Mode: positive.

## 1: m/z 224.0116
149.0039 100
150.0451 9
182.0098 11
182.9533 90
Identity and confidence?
Reads as inorganic or metal-containing ion. A better scan would help confirm this. Confidence 0.78. It comes off at 18.0 min.

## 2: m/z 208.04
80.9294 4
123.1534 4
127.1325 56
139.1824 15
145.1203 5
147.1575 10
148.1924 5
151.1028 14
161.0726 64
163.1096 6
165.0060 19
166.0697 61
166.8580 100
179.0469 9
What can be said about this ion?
Reads as inorganic or metal-containing ion. A better scan would help confirm this. Confidence 0.75. It comes off at 17.9 min.

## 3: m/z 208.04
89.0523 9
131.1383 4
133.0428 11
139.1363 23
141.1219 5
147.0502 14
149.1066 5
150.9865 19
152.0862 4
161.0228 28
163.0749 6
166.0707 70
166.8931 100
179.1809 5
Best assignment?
Reads as inorganic or metal-containing ion. A better scan would help confirm this. Confidence 0.78. It comes off at 17.8 min.

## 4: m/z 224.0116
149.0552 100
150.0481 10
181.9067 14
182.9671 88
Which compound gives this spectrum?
Reads as inorganic or metal-containing ion. A better scan would help confirm this. Confidence 0.78. It comes off at 17.9 min.

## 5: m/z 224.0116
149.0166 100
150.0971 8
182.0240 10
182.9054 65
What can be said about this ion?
Reads as inorganic or metal-containing ion. A better scan would help confirm this. Confidence 0.78. It comes off at 17.8 min.

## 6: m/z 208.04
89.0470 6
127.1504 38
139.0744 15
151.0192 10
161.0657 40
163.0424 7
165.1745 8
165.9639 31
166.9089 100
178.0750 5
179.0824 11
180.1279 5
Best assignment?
Reads as inorganic or metal-containing ion. A better scan would help confirm this. Confidence 0.78. It comes off at 17.9 min.

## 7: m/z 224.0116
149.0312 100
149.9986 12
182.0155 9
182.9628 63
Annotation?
Reads as inorganic or metal-containing ion. A better scan would help confirm this. Confidence 0.78. It comes off at 17.8 min.

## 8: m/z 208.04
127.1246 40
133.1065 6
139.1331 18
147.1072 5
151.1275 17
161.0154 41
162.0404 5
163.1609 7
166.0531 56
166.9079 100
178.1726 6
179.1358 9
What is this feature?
Reads as inorganic or metal-containing ion. A better scan would help confirm this. Confidence 0.78. It comes off at 18.0 min.

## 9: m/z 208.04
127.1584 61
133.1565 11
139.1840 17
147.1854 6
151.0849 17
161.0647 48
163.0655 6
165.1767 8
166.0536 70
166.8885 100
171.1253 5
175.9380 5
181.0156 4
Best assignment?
Reads as inorganic or metal-containing ion. A better scan would help confirm this. Confidence 0.78. It comes off at 17.8 min.

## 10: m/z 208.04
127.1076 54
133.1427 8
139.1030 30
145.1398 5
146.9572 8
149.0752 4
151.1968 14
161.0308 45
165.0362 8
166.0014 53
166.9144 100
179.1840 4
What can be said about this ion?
Reads as inorganic or metal-containing ion. A better scan would help confirm this. Confidence 0.77. It comes off at 17.9 min.

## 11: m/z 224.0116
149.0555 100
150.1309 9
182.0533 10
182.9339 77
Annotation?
Reads as inorganic or metal-containing ion. A better scan would help confirm this. Confidence 0.78. It comes off at 17.9 min.

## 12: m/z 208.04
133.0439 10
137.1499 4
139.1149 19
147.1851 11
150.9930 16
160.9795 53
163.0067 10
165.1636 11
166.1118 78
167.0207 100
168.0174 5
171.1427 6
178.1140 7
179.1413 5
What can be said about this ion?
Reads as inorganic or metal-containing ion. A better scan would help confirm this. Confidence 0.70. It comes off at 17.9 min.

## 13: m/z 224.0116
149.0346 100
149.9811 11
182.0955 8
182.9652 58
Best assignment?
Reads as inorganic or metal-containing ion. A better scan would help confirm this. Confidence 0.78. It comes off at 17.8 min.

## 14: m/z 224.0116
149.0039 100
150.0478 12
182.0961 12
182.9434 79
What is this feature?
Reads as inorganic or metal-containing ion. A better scan would help confirm this. Confidence 0.78. It comes off at 17.9 min.

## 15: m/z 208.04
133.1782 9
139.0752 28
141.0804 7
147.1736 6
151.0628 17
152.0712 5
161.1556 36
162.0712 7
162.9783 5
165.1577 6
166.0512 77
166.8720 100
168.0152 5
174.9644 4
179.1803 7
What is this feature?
Reads as inorganic or metal-containing ion. A better scan would help confirm this. Confidence 0.78. It comes off at 17.8 min.

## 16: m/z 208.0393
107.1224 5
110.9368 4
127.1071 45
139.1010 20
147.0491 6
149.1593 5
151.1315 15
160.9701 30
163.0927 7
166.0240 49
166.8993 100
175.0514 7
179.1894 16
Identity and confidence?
Reads as inorganic or metal-containing ion. A better scan would help confirm this. Confidence 0.74. It comes off at 18.0 min.

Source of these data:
Source: Thalassiosira pseudonana
Acquired on: Thermo Scientific LTQ FT Ultra
Extract: 90:10 water:acetonitrile
Method: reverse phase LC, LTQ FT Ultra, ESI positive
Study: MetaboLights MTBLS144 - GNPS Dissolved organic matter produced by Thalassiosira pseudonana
Tags: Thalassiosira pseudonana
Repository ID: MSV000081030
